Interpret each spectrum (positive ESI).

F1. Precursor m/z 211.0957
{(167.0703 100) (C9H11O3+ (loss of C2H4O)), (149.0598 60) (C9H9O2+ (loss of C2H6O2)), (186.9915 37), (205.0020 35), (181.0860 35) (C10H13O3+ (loss of CH2O)), (194.0450 29), (121.0651 27) (C8H9O+ (loss of C3H6O3)), (158.9964 25), (166.0521 20), (168.0743 9), (93.0715 9), (164.0347 9), (137.0617 8), (140.9879 7), (103.0546 7) (C8H7+), (177.0098 7), (123.0457 7), (105.0714 6), (166.0885 6), (194.0842 6), (91.0557 6), (179.0245 6), (161.0146 6), (165.0570 6), (95.0507 6), (147.0462 6), (168.9834 5), (166.0636 5)}
Assignment: Composition C11H15O4+; not identified further. A better scan would help confirm this. (p = 0.92). Retention 0.5 min.

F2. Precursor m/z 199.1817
{(199.1811 100) (C11H23N2O+ precursor), (100.0761 66) (C5H10NO+ (loss of C6H13N)), (114.0565 39), (83.0866 16) (C6H11+), (155.0717 12), (81.0708 10) (C6H9+), (121.1030 7), (117.1036 7), (75.1008 6), (111.0455 6), (97.1026 6), (99.0452 6)}
Assignment: Ion formula probably C11H23N2O+. (p = 0.64). Retention 0.3 min.

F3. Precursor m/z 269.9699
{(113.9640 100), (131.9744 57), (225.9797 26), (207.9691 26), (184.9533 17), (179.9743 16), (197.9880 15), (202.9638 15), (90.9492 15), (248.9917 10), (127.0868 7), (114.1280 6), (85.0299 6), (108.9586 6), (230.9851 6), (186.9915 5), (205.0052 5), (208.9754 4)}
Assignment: Reads as inorganic or metal-containing ion. (p = 0.80). Retention 0.6 min.

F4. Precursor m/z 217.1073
{(155.0704 100) (C8H11O3+ (loss of C2H6O2)), (217.1071 83) (C10H17O5+ precursor), (173.0811 48) (C8H13O4+ (loss of C2H4O)), (111.0457 41), (158.0835 26), (87.0456 23), (101.0612 21), (129.0564 18), (83.0503 9), (86.0613 9), (156.0759 7), (127.0769 6), (194.9463 6), (130.0334 5), (172.0979 5), (199.0983 4)}
Assignment: Ion formula probably C10H17O5+. This spectrum alone may not be enough to confirm it. (p = 0.84). Retention 0.2 min.
Chance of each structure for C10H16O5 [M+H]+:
  Lactone G (AA-DEG), O=C1CCCCC(=O)OCCOCCO1 45%
  other 55%

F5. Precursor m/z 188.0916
{(84.0450 100) (C4H6NO+), (85.0290 40) (C4H5O2+), (88.0220 27), (87.0455 24), (188.0945 22), (171.0678 19), (99.0457 13), (145.0512 12), (155.0725 9), (128.0720 9), (129.0558 8) (C6H9O3+ (loss of C2H5NO)), (130.0876 5), (126.0561 5) (C6H8NO2+ (loss of C2H6O2)), (110.0613 4) (C6H8NO+ (loss of C2H6O3)), (83.0503 4) (C5H7O+)}
Assignment: Composition C8H14NO4+; not identified further. A better scan would help confirm this. (p = 0.98). Retention 0.2 min.
Chance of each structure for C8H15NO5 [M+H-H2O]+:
  2-(Acetylamino)-2,6-Dideoxy-Alpha-Galactopyranose, CC(=O)NC1C(O)OC(C)C(O)C1O 39%
  N-(3,4,5-trihydroxy-6-methyloxan-2-yl)acetamide, CC(=O)NC1OC(C)C(O)C(O)C1O 4%
  other 57%

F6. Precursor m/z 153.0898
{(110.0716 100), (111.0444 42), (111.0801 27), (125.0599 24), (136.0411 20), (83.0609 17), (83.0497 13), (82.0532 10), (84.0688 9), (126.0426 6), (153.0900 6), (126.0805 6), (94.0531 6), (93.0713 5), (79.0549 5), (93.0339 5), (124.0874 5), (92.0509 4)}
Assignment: Ion formula probably C9H13O2+. Retention 0.2 min.

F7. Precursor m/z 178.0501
{(150.0551 100) (C8H8NO2+ (loss of CO)), (137.0823 52), (178.0500 33) (C9H8NO3+ precursor), (95.0609 13), (151.0588 10), (122.0603 10) (C7H8NO+ (loss of C2O2)), (135.0316 9), (95.0498 7) (C6H7O+ (loss of C3HNO2)), (90.0553 4)}
Assignment: Ion formula probably C9H8NO3+. (p = 0.89). Retention 0.1 min.
Chance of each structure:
  5-Methoxyisatin, COc1ccc2c(c1)C(=O)C(=O)N2 as [M+H]+ 9%
  2-Hydroxy-7-methoxy-2H-1,4-benzoxazin-3(4H)-one, COc1ccc2c(c1)OC(O)C(=O)N2 as [M+H-H2O]+ 9%
  other 82%

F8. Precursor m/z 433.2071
{(155.0703 100) (C8H11O3+), (433.2068 37) (C20H33O10+ precursor), (173.0810 20) (C8H13O4+), (111.0444 14) (C6H7O2+), (217.1071 13) (C10H17O5+), (156.0736 10), (389.1799 8) (C18H29O9+ (loss of C2H4O)), (83.0498 6) (C5H7O+), (129.0548 5) (C6H9O3+)}
Assignment: Tentatively 1,4,7,14,17,20-hexaoxacyclohexacosane-8,13,21,26-tetrone, O=C1CCCCC(=O)OCCOCCOC(=O)CCCCC(=O)OCCOCCO1 (C20H32O10, [M+H]+). (p = 0.67). Retention 0.2 min.
Chance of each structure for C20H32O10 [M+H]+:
  1,4,7,14,17,20-hexaoxacyclohexacosane-8,13,21,26-tetrone, O=C1CCCCC(=O)OCCOCCOC(=O)CCCCC(=O)OCCOCCO1 67%
  other 33%

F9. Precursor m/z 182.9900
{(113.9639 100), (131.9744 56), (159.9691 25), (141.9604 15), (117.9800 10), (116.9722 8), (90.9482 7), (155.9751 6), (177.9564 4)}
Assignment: Reads as inorganic or metal-containing ion. (p = 0.80). Retention 0.0 min.

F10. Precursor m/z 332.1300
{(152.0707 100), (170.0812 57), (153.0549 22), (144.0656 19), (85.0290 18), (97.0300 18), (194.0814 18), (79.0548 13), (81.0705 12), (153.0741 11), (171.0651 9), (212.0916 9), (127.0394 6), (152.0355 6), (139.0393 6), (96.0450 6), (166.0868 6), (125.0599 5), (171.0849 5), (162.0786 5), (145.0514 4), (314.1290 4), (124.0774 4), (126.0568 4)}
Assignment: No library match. No formula scored well. Small ions: 153.0549 C8H9O3+, 152.0707 C8H10NO2+, 144.0656 C6H10NO3+, 139.0393 C7H7O3+, 127.0394 C6H7O3+, 125.0599 C7H9O2+, 96.0450 C5H6NO+, 85.0290 C4H5O2+, 81.0705 C6H9+, 79.0548 C6H7+. Retention 0.6 min.

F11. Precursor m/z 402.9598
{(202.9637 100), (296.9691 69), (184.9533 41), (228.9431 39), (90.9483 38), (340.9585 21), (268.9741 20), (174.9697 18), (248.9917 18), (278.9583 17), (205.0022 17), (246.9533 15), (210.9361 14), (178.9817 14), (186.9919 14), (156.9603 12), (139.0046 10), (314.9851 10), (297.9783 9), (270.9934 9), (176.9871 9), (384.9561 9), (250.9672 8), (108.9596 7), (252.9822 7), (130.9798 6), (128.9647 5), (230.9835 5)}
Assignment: Reads as inorganic or metal-containing ion. (p = 0.80). Retention 0.6 min.

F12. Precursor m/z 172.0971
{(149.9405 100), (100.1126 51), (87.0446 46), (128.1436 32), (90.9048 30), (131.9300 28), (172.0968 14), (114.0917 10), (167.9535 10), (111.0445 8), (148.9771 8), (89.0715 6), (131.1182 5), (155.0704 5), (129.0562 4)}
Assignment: Composition C8H14NO3+; not identified further. A better scan would help confirm this. Some main peaks are unassigned, so the spectrum may be mixed. Retention 0.5 min.

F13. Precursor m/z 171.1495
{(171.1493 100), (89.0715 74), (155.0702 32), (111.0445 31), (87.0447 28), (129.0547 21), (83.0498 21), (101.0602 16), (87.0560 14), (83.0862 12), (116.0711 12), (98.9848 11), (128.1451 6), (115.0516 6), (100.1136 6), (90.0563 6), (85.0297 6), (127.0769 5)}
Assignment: Ion formula probably C9H19N2O+. Retention 0.1 min.

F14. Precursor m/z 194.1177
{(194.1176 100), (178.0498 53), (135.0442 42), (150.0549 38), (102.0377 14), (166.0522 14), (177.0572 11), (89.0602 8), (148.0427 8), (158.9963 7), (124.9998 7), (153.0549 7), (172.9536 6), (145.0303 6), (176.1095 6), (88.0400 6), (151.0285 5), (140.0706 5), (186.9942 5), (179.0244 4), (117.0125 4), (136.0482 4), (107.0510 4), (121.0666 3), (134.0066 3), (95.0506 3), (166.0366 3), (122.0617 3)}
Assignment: Ion formula probably C11H16NO2+. Retention 0.6 min.

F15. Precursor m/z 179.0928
{(137.0822 100) (C6H9N4+ (loss of C2H2O)), (150.0550 35), (95.0608 29) (C5H7N2+ (loss of C3H4N2O)), (179.0926 11) (C8H11N4O+ precursor), (151.0585 8), (138.0860 8), (140.0468 5), (138.0551 5), (162.0552 5), (120.0561 5) (C6H6N3+ (loss of C2H5NO)), (95.0501 5) (C6H7O+ (loss of C2H4N4))}
Assignment: Ion formula probably C8H11N4O+. (p = 0.71). Retention 0.2 min.

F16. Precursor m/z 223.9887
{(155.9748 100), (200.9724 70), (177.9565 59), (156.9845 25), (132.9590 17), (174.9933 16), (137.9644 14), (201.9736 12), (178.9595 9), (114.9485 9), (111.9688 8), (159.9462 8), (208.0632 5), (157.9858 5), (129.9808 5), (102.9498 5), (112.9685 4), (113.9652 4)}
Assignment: Reads as inorganic or metal-containing ion. (p = 0.80). Retention 0.2 min.

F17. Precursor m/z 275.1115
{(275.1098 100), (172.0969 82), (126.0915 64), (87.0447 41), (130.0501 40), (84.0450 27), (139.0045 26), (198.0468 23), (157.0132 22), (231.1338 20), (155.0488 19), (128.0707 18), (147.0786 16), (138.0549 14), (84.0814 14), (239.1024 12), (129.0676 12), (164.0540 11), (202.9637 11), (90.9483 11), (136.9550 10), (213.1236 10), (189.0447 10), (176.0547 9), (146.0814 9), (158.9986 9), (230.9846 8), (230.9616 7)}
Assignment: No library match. No formula scored well. Small ions: 146.0814 C6H12NO3+, 130.0501 C5H8NO3+, 128.0707 C6H10NO2+, 126.0915 C7H12NO+, 87.0447 C4H7O2+, 84.0814 C5H10N+, 84.0450 C4H6NO+. Possible markers: 84.0814 (lysine or pipecolate immonium), 84.0450 (glutamate or glutamine fragment). Retention 0.5 min.

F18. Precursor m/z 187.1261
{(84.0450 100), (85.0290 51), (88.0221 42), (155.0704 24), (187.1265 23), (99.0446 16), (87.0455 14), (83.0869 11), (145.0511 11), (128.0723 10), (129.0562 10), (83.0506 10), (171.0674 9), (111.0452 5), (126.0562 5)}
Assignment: Ion formula probably C9H19N2S+. This spectrum alone may not be enough to confirm it. Some main peaks are unassigned, so the spectrum may be mixed. Retention 0.2 min.

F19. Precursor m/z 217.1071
{(85.0290 100) (C4H5O2+), (159.0652 20) (C7H11O4+ (loss of C3H6O)), (112.0760 15), (158.0812 9), (174.9979 8)}
Assignment: Tentatively Lactone G (AA-DEG), O=C1CCCCC(=O)OCCOCCO1 (C10H16O5, [M+H]+). A better scan would help confirm this. (p = 0.58). Retention 0.5 min.
Chance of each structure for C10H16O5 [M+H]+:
  Lactone G (AA-DEG), O=C1CCCCC(=O)OCCOCCO1 58%
  other 42%

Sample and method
Species: Zea mays
Mass spectrometer: Q-Exactive
Sample metadata: health: healthy; method: Q-Exactive LC-MS/MS
Study: 3D-Maize I
